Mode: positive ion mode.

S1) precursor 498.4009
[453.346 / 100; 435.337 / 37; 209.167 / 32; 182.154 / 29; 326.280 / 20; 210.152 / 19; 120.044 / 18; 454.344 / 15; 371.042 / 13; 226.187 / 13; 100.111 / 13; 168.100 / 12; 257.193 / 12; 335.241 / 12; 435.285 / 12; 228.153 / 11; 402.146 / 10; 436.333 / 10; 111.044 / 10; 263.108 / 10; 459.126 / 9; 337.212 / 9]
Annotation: Ion formula probably C25H56NO8+. The call may need more than this one scan. Some main peaks are unassigned, so the spectrum may be mixed. Retention 3.2 min.

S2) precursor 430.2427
[216.124 / 100 (C10H18NO4+); 159.067 / 34 (C10H9NO+•); 430.241 / 11 (precursor); 102.093 / 10; 115.040 / 8 (C5H7O3+); 217.127 / 7; 115.017 / 6; 242.144 / 5; 280.941 / 5; 268.099 / 5; 123.108 / 5; 199.051 / 5; 342.806 / 5; 107.047 / 4; 216.076 / 4; 296.201 / 4; 224.094 / 4; 186.093 / 3; 304.180 / 3; 389.128 / 3; 190.050 / 3; 243.146 / 3]
Annotation: Ion formula probably C21H36NO8+. This scan alone may not settle the call. Estimated probability 0.80. Retention 3.3 min.

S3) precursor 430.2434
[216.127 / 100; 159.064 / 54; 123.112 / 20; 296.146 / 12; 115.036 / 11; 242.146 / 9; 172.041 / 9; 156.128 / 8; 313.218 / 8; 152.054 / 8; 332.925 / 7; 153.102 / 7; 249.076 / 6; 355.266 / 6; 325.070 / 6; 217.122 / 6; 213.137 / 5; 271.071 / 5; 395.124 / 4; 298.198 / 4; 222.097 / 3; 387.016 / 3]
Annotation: Ion formula probably C21H36NO8+. This scan alone may not settle the call. Some main peaks are unassigned, so the spectrum may be mixed. Retention 3.3 min.

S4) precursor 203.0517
[186.049 / 100 (C12H10S+•); 185.042 / 26 (C12H9S+); 187.046 / 21; 184.032 / 12; 187.022 / 12 (C11H7OS+); 188.052 / 12; 154.079 / 11; 155.089 / 9; 97.010 / 7 (C5H5S+); 109.010 / 7 (C6H5S+); 103.032 / 6]
Annotation: Likely Diphenylsulfoxide, [O-][S+](c1ccccc1)c1ccccc1 (C12H10OS, [M+H]+). This scan alone may not settle the call. Estimated probability 0.77. Retention 4.1 min.
Ranked candidates for C12H10OS [M+H]+: Diphenylsulfoxide, [O-][S+](c1ccccc1)c1ccccc1 (77%); something else (23%)

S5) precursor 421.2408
[177.088 / 100; 207.098 / 43; 178.087 / 11 (C10H12NO2+); 208.105 / 8; 283.151 / 6 (C10H23N2O7+); 253.144 / 4; 284.152 / 3; 329.196 / 3]
Annotation: Likely COCOCN(COC)c1nc(N(COC)COC)nc(N(COC)COC)n1 (C16H32N6O7, [M+H]+). Class: Organonitrogen compounds. Estimated probability 0.75. Retention 4.4 min.
Ranked candidates for C16H32N6O7 [M+H]+: COCOCN(COC)c1nc(N(COC)COC)nc(N(COC)COC)n1 (75%); something else (25%)

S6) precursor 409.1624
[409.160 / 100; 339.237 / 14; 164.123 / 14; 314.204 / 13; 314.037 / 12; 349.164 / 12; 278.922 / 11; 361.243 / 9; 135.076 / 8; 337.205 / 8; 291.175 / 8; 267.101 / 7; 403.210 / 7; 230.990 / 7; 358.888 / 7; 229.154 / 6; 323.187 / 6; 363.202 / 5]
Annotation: Ion formula probably C22H26NaO6+. Another ion of the same compound would help confirm this. Retention 5.0 min.

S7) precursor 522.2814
[337.275 / 100 (C21H37O3+); 338.283 / 20 (C17H41NO3P+); 155.013 / 14; 461.203 / 13; 110.103 / 12; 173.026 / 11; 397.024 / 11; 163.147 / 10 (C12H19+); 464.253 / 10; 365.232 / 9 (C21H33O5+); 469.722 / 9; 189.018 / 9; 98.982 / 8; 167.981 / 8; 283.157 / 8; 267.100 / 7; 339.279 / 7; 210.144 / 7; 462.203 / 7; 227.124 / 7; 106.052 / 7; 313.112 / 7]
Annotation: Likely the lipid LPS 18:2 (C24H44NO9P, [M+H]+). Estimated probability 0.75. Retention 5.7 min.

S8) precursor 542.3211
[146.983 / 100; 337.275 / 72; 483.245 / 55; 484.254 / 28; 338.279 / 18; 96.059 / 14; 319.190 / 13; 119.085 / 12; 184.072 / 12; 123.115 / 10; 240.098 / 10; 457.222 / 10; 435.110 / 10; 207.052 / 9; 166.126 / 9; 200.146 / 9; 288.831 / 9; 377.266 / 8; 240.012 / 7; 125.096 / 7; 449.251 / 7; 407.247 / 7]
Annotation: The ion is C28H49NO7P+. This scan alone may not settle the call. Retention 5.8 min.

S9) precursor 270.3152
[270.316 / 100 (precursor); 158.190 / 30 (C10H24N+); 159.189 / 6; 161.061 / 3; 199.021 / 2; 167.997 / 2; 242.189 / 2; 136.932 / 2; 156.179 / 1; 209.087 / 1; 159.119 / 1]
Annotation: The ion is C18H40N+. This scan alone may not settle the call. Estimated probability 0.96. Retention 5.8 min.

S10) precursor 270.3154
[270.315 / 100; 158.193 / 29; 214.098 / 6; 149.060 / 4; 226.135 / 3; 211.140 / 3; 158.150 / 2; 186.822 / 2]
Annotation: Ion formula probably C18H40N+. Retention 5.8 min.

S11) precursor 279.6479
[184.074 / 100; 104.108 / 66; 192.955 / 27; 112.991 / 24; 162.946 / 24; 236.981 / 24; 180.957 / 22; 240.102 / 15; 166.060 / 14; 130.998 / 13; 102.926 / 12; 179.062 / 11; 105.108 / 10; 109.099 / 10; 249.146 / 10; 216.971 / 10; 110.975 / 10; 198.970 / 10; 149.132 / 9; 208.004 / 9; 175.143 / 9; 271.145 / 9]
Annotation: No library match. Formula: undetermined. Retention 5.9 min.

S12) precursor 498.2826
[313.274 / 100 (C19H37O3+); 155.009 / 29; 314.276 / 23; 275.112 / 10; 494.943 / 10; 280.266 / 9; 319.157 / 9; 466.307 / 9; 173.015 / 9; 239.240 / 9; 326.273 / 7; 242.126 / 7; 396.715 / 7; 457.260 / 7 (C20H42O9P+); 372.910 / 7; 401.224 / 7; 187.107 / 7; 137.133 / 6 (C10H17+); 157.049 / 6 (C7H9O4+); 211.077 / 6 (C14H11O2+); 267.146 / 6; 283.065 / 6]
Annotation: Ion formula probably C22H45NO9P+. Estimated probability 0.88. Retention 5.9 min.

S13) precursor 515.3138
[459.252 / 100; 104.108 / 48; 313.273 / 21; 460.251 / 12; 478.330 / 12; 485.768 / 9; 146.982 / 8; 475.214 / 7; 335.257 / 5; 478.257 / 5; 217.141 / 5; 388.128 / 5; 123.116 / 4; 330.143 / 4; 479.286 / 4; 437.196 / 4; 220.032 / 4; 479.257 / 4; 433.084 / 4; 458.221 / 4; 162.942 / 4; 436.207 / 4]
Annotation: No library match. Formula: undetermined. Neutral losses: C4H8 to 459.252. By mass alone: 104.108 C5H14NO+. Retention 6.0 min.

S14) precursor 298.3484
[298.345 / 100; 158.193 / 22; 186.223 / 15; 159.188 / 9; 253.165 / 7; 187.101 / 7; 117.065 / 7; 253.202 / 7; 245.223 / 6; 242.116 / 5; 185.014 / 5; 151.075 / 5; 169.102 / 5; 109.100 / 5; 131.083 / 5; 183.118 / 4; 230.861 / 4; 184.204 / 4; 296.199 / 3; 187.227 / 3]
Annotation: The ion is C20H44N+. This scan alone may not settle the call. Retention 6.4 min.

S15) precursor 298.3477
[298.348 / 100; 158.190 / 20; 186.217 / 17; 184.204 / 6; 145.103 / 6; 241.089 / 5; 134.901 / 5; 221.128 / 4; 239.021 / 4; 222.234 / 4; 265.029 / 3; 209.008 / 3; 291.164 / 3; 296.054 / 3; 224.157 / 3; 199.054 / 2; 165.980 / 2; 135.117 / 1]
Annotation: Ion formula probably C20H44N+. Retention 6.4 min.

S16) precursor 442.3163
[186.077 / 100 (C8H12NO4+); 158.083 / 49; 184.061 / 33 (C8H10NO4+); 130.086 / 25 (C6H12NO2+); 187.081 / 25; 142.086 / 23 (C7H12NO2+); 188.093 / 20 (C8H14NO4+); 414.319 / 16 (C23H44NO5+); 168.065 / 15 (C8H10NO3+); 396.309 / 15 (C23H42NO4+); 114.055 / 13 (C5H8NO2+); 128.082 / 12; 202.084 / 11; 124.074 / 11; 140.068 / 10; 122.063 / 10; 125.043 / 9; 131.087 / 9; 406.303 / 9; 170.083 / 9; 171.088 / 8; 159.088 / 8]
Annotation: Ion formula probably C24H44NO6+. Estimated probability 0.78. Retention 6.4 min.

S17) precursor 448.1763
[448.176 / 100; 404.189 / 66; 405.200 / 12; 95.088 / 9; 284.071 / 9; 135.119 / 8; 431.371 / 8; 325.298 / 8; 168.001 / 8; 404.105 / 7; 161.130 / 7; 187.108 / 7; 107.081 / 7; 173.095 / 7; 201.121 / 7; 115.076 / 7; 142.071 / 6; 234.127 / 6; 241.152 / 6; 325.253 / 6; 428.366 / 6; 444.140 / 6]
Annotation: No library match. Formula: undetermined. Neutral losses: CO2 to 404.189. By mass alone: 107.081 C3H11N2O2+. Retention 6.6 min.

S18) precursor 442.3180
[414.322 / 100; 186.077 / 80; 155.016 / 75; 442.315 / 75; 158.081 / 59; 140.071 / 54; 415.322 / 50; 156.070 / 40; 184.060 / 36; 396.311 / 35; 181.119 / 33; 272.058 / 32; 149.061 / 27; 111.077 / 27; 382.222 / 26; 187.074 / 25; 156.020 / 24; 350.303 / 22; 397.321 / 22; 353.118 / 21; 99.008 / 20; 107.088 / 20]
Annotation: Ion formula probably C24H44NO6+. This scan alone may not settle the call. Retention 6.6 min.

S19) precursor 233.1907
[217.160 / 100 (C15H21O+); 233.188 / 98 (precursor); 218.162 / 23; 203.141 / 11; 159.080 / 10; 169.101 / 8; 121.101 / 5 (C9H13+); 134.065 / 5; 147.119 / 5; 156.906 / 5; 134.108 / 5; 188.120 / 4; 204.149 / 4; 133.100 / 4 (C10H13+); 171.077 / 4; 216.140 / 4; 176.121 / 4; 161.097 / 3; 175.117 / 3; 124.087 / 3; 187.110 / 3; 162.098 / 3]
Annotation: Likely formula C16H24O ([M+H]+, ion C16H25O+). This scan alone may not settle the call. Estimated probability 0.80. Retention 6.6 min.

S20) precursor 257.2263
[133.102 / 100 (C10H13+); 134.105 / 15; 147.121 / 13; 131.086 / 10 (C10H11+); 105.072 / 10; 105.056 / 8; 117.072 / 6; 173.133 / 5 (C13H17+); 118.074 / 5; 185.134 / 4 (C14H17+); 103.055 / 4 (C8H7+); 143.088 / 4; 157.110 / 4; 130.084 / 3; 111.117 / 3; 129.070 / 3; 144.080 / 3; 158.102 / 3; 167.051 / 3; 148.119 / 3; 115.063 / 3; 145.099 / 2]
Annotation: Ion formula probably C19H29+. Possibly formed in the source. Estimated probability 0.64. Retention 6.9 min.

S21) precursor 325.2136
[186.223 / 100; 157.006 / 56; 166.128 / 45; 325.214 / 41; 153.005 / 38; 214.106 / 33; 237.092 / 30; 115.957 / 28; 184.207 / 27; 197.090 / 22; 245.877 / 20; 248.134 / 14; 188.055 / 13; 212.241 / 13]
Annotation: Ion formula probably C20H30NaO2+. Another ion of the same compound would help confirm this. Some main peaks are unassigned, so the spectrum may be mixed. Retention 7.0 min.

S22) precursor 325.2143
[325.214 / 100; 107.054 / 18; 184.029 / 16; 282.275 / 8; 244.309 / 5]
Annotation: The ion is C20H30NaO2+. Another ion of the same compound would help confirm this. Retention 7.2 min.

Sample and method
Sample origin: Trachymyrmex septentrionalis fungus garden (with Leucoagaricus fungus)
Acquired on: maXis
Sample metadata: material: fungus garden; setting: Georgia (colony collection site); health: healthy; latitude and longitude as deposited: 33.08 N, 81.77 W; method: UPLC C18 reversed phase, maXis Q-TOF, ESI positive; extract: dichloromethane-methanol 2:1
Dataset: Fungus-growing T. septentrionalis Gardens Extracts LC-MS/MS
